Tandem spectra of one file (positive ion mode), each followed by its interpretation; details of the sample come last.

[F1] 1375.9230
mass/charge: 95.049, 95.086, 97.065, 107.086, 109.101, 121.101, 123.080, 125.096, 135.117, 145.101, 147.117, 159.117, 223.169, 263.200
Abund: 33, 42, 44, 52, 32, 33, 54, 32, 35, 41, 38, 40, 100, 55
Ion formula probably C77H131O20+. Eluted at 15.9 min.

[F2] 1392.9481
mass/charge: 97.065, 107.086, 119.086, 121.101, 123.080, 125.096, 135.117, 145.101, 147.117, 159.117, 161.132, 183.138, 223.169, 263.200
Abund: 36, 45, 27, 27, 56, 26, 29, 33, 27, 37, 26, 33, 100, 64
Ion C77H134NO20+, likely [M+NH4]+ of C77H130O20; structure open. Eluted at 15.9 min.

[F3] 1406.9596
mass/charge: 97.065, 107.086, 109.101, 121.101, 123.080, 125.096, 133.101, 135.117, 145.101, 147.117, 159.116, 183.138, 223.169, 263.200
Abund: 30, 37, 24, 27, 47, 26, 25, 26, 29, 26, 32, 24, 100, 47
Ion formula probably C78H136NO20+. Eluted at 15.9 min.

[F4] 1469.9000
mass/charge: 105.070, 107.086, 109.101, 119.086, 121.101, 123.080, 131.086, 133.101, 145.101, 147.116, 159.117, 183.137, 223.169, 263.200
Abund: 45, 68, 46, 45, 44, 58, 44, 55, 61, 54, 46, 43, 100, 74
By mass alone: 119.086 C9H11+, 109.101 C8H13+, 107.086 C8H11+, 105.070 C8H9+. No formula scored well. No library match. Eluted at 15.9 min.

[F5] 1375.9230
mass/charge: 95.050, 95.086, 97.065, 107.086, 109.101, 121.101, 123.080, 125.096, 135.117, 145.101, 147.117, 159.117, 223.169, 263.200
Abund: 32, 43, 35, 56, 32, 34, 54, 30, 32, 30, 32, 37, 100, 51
Ion formula probably C77H131O20+. Eluted at 15.9 min.

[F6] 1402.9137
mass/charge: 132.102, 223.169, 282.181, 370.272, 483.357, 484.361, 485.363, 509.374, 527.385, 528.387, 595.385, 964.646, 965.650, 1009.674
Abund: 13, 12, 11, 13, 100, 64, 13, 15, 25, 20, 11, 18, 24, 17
No formula scored well. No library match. Eluted at 15.9 min.

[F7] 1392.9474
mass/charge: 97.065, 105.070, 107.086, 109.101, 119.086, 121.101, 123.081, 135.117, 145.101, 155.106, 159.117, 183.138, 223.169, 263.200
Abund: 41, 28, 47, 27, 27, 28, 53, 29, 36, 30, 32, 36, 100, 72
Ion formula probably C77H134NO20+. Eluted at 15.9 min.

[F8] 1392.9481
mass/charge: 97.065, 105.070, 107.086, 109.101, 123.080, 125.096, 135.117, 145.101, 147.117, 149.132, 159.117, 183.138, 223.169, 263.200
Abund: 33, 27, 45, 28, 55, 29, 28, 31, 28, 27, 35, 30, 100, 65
Ion C77H134NO20+, likely [M+NH4]+ of C77H130O20; structure open. Eluted at 15.9 min.

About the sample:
Source: Theonella swinhoei
Acquired on: Q Exactive
Preparation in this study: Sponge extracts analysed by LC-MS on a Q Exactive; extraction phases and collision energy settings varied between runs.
Sample: method: stepped collision energy
Title: Theonella swinhoei (white chemotype)
